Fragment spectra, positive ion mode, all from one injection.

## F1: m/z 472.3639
{456.339, 8}
{455.335, 34} C26H47O6+ loss of NH3
{329.199, 11}
{316.185, 11}
{315.178, 100} C16H27O6+
{311.181, 11}
{305.249, 12}
{300.099, 4}
{292.239, 5}
{291.231, 31}
{271.149, 5}
{121.064, 9} C8H9O+
What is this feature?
C26H50NO6+; most likely C26H46O6 as [M+NH4]+. No structure assigned. Estimated probability 0.76. Eluted at 26.8 min.

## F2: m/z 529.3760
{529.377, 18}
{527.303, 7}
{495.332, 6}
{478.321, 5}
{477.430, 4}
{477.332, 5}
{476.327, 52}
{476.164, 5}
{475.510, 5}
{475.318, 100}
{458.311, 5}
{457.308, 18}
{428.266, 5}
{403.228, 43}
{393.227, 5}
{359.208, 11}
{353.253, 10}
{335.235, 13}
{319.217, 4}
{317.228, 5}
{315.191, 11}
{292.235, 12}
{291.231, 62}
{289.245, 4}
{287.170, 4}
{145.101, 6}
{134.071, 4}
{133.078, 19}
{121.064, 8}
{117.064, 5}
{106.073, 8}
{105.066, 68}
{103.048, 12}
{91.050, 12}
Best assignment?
Best ion formula, uncertain: C29H53O8+. This ion alone may not settle the call. Some main peaks are unassigned, so the spectrum may be mixed. Eluted at 25.8 min.

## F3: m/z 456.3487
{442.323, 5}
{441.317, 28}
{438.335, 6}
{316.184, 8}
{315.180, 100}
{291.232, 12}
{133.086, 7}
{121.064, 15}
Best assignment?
Ranked ion formulas (unconfirmed): C24H46N3O5+, score 0.11. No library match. Eluted at 26.2 min.

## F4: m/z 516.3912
{516.385, 13} C28H54NO7+ (precursor)
{501.371, 5}
{500.364, 22}
{499.360, 87} C28H51O7+ loss of NH3
{481.352, 6} C28H49O6+ loss of H2O + NH3
{373.222, 12} C19H33O7+
{360.208, 18}
{359.206, 100} C18H31O7+
{356.216, 6}
{355.210, 21}
{349.275, 6}
{335.259, 20}
{331.261, 5}
{317.246, 8}
{315.181, 11} C16H27O6+
{311.186, 9}
{305.248, 29}
{292.233, 7}
{291.229, 41}
{287.236, 6}
{277.214, 12} C18H29O2+
{273.217, 8} C19H29O+
{269.172, 7} C15H25O4+
{261.221, 4} C18H29O+
{133.086, 9}
{121.063, 18} C8H9O+
{119.078, 5}
{105.069, 5} C8H9+
{91.050, 6}
Annotation?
C28H54NO7+; most likely C28H50O7 as [M+NH4]+. No structure assigned. Estimated probability 0.82. Eluted at 26.9 min.
Chance of each structure for C28H50O7 [M+NH4]+: CCCCCCCCCCc1ccc(OCCOCCOCCOCCOCCOCCO)cc1 18%; none of these 82%

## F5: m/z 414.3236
{397.292, 12} C23H41O5+ loss of NH3
{291.228, 13}
{277.219, 5}
{272.156, 12}
{271.155, 100} C14H23O5+
{121.063, 14} C8H9O+
Best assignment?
C23H44NO5+; most likely C23H40O5 as [M+NH4]+. No structure assigned. This scan alone may not settle the call. Estimated probability 0.90. Eluted at 25.9 min.
Chance of each structure for C23H40O5 [M+NH4]+: CCCCCCC(C)(C)c1ccc(OCCOCCOCCOCCO)cc1 33%; none of these 67%

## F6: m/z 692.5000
{692.490, 100} C36H70NO11+ (precursor)
{677.464, 2}
{676.470, 13}
{675.467, 33} C36H67O11+ loss of NH3
{631.438, 2} C34H63O10+ loss of C2H7NO
{543.379, 1}
{536.314, 2}
{535.315, 3}
{349.275, 3}
{331.258, 2} C22H35O2+
{305.246, 4} C20H33O2+
{262.224, 2}
{261.217, 2}
{121.062, 3} C8H9O+
What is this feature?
C36H70NO11+; most likely C36H66O11 as [M+NH4]+. No structure assigned. Estimated probability 0.76. Eluted at 26.3 min.
Chance of each structure for C36H66O11 [M+NH4]+: CCCCCCCCCCc1ccc(OCCOCCOCCOCCOCCOCCOCCOCCOCCOCCO)cc1 (in silico) 15%; none of these 85%

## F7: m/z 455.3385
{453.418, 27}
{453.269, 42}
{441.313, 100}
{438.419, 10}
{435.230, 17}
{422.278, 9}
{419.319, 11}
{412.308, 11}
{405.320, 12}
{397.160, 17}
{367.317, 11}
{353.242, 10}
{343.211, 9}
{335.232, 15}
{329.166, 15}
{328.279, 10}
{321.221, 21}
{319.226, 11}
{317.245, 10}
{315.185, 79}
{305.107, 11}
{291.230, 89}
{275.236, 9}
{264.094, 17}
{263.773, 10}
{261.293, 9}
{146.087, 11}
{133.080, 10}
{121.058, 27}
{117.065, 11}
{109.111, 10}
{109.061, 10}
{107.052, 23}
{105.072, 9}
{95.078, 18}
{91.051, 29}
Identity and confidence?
Best ion formula, uncertain: C26H47O6+. This ion alone may not settle the call. Some main peaks are unassigned, so the spectrum may be mixed. Eluted at 26.8 min.

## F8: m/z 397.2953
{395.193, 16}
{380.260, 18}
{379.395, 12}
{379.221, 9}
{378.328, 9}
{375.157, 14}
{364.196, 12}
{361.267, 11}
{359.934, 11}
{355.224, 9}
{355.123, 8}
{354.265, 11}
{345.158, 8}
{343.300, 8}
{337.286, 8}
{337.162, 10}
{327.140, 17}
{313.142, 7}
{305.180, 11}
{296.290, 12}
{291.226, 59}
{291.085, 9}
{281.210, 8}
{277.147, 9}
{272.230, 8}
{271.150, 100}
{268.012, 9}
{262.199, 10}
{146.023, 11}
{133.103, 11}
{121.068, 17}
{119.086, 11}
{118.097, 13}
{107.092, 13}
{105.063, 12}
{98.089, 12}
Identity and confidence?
Best ion formula, uncertain: C23H41O5+. This ion alone may not settle the call. Eluted at 25.9 min.

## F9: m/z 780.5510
{780.545, 100} C40H78NO13+ (precursor)
{767.462, 1}
{766.501, 1}
{765.526, 3}
{764.522, 10}
{763.519, 21} C40H75O13+ loss of NH3
{623.354, 2} C30H55O13+
{423.308, 1} C25H43O5+
{395.227, 1} C18H35O9+
{393.300, 1} C24H41O4+
{349.274, 1} C22H37O3+
{331.250, 2}
{309.182, 2} C21H25O2+
{306.253, 1}
{305.249, 4} C20H33O2+
{261.221, 3} C18H29O+
{135.078, 1} C9H11O+
{133.080, 2}
{121.063, 2} C8H9O+
{101.055, 1}
What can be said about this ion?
C40H78NO13+; most likely C40H74O13 as [M+NH4]+. No structure assigned. Estimated probability 0.87. Eluted at 26.7 min.
Chance of each structure for C40H74O13 [M+NH4]+: CCCCCCCCCCc1ccc(OCCOCCOCCOCCOCCOCCOCCOCCOCCOCCOCCOCCO)cc1 (in silico) 14%; CCCCCCCCCc1cc(C)ccc1OCCOCCOCCOCCOCCOCCOCCOCCOCCOCCOCCOCCO 4%; none of these 82%

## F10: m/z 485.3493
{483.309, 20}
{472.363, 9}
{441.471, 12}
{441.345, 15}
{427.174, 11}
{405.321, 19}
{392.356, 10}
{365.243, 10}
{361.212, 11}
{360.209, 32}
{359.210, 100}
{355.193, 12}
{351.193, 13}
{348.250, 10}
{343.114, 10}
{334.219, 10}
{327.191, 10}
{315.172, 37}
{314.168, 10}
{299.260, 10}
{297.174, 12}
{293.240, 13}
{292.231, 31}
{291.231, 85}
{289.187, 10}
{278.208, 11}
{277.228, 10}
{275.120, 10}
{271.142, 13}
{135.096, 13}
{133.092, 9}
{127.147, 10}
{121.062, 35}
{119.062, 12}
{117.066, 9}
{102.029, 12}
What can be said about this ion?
Composition C27H49O7+; not identified further. This ion alone may not settle the call. Eluted at 25.8 min.

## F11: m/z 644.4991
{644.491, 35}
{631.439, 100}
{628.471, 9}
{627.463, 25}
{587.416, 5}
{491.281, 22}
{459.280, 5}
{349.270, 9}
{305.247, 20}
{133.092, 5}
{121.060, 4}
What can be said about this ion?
Best ion formula, uncertain: C32H70NO11+. This scan alone may not settle the call. Some main peaks are unassigned, so the spectrum may be mixed. Eluted at 26.8 min.

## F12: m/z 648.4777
{646.417, 19}
{645.468, 17}
{633.449, 16}
{632.451, 51}
{631.641, 9}
{631.446, 100}
{629.447, 9}
{614.430, 11} C33H60NO9+ loss of CH6O
{602.117, 10}
{564.922, 10}
{556.389, 15}
{555.387, 33} C31H55O8+ loss of C3H11NO2
{551.344, 10}
{460.281, 20}
{455.301, 11}
{443.263, 15}
{414.292, 11}
{375.250, 29}
{353.254, 10}
{343.140, 18}
{335.248, 15}
{331.225, 36} C21H31O3+
{325.279, 25}
{321.244, 29}
{315.146, 11}
{303.236, 12}
{299.180, 25}
{295.687, 15}
{295.084, 9}
{291.225, 20}
{278.233, 10} C14H32NO4+
{277.216, 47} C18H29O2+
{272.045, 9}
{121.064, 24} C8H9O+
{105.068, 13} C8H9+
{91.051, 15}
Identity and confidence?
Best ion formula, uncertain: C34H66NO10+. This scan alone may not settle the call. Estimated probability 0.74. Eluted at 26.2 min.

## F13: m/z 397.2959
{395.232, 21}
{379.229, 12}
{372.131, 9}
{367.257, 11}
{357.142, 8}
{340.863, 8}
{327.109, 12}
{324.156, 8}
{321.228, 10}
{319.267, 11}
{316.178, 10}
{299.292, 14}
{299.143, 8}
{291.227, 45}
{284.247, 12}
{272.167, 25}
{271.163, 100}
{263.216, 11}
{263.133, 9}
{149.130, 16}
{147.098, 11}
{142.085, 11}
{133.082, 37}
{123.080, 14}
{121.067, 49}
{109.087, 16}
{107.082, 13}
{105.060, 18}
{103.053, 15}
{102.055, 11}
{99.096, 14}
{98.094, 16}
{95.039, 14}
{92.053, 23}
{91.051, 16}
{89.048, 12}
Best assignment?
Composition C23H41O5+; not identified further. This ion alone may not settle the call. Some main peaks are unassigned, so the spectrum may be mixed. Eluted at 26.0 min.

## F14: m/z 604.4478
{602.563, 21}
{602.455, 22}
{602.262, 13}
{588.421, 17}
{587.411, 89} C32H59O9+ loss of NH3
{569.407, 30} C32H57O8+ loss of H2O + NH3
{529.347, 15}
{485.350, 13} C27H49O7+
{461.296, 15}
{448.252, 24} C21H38NO9+
{447.254, 20} C22H39O9+
{443.280, 13}
{433.158, 14}
{399.221, 13}
{395.358, 13}
{383.177, 15}
{375.240, 25}
{359.117, 14}
{357.152, 18}
{356.196, 13}
{331.223, 71} C21H31O3+
{326.355, 14}
{321.260, 14} C17H37O5+
{317.273, 17}
{316.150, 29}
{315.158, 100} C19H23O4+
{311.192, 21}
{299.188, 17}
{297.232, 21}
{295.200, 15}
{291.229, 80} C19H31O2+
{289.279, 15}
{281.182, 17}
{277.226, 16}
{131.071, 13} C6H11O3+
{94.069, 13}
Identity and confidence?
Best ion formula, uncertain: C32H62NO9+. This scan alone may not settle the call. Estimated probability 0.83. Eluted at 26.3 min.

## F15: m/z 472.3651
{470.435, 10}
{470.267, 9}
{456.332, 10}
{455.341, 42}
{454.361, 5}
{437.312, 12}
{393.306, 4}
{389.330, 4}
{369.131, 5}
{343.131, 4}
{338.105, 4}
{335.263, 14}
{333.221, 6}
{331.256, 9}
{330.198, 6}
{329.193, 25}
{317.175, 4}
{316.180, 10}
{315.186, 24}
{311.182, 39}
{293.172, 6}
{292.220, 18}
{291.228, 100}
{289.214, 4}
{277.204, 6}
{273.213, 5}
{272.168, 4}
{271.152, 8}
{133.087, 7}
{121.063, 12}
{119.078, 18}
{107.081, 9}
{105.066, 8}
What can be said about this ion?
Best ion formula, uncertain: C26H50NO6+. This scan alone may not settle the call. Some main peaks are unassigned, so the spectrum may be mixed. Eluted at 26.6 min.

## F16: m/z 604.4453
{589.415, 6}
{588.414, 32} C31H58NO9+ loss of CH4
{587.414, 100} C32H59O9+ loss of NH3
{511.353, 6}
{474.244, 10}
{448.261, 5}
{447.256, 20} C22H39O9+
{349.274, 8}
{335.253, 5}
{306.247, 4}
{305.246, 21} C20H33O2+
{291.228, 6} C19H31O2+
{277.214, 5} C18H29O2+
{133.083, 4}
{121.062, 7}
Identity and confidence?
Best ion formula, uncertain: C32H62NO9+. Estimated probability 0.61. Eluted at 26.5 min.

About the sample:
Sample origin: Streptomyces
Mass spectrometer: micrOTOF-Q II
Preparation in this study: Cultivation in A1 liquid medium, ethyl acetate extraction, LC-MS on micrOTOF-Q II.
Extract: ethyl acetate
Method: micrOTOF-Q II
Material: bacterial culture extract
Medium: A1 liquid medium
Strain: BRB-033
Data set: Marine Bacteria from Sao / Brazil
Keywords: Marine, Bacteria
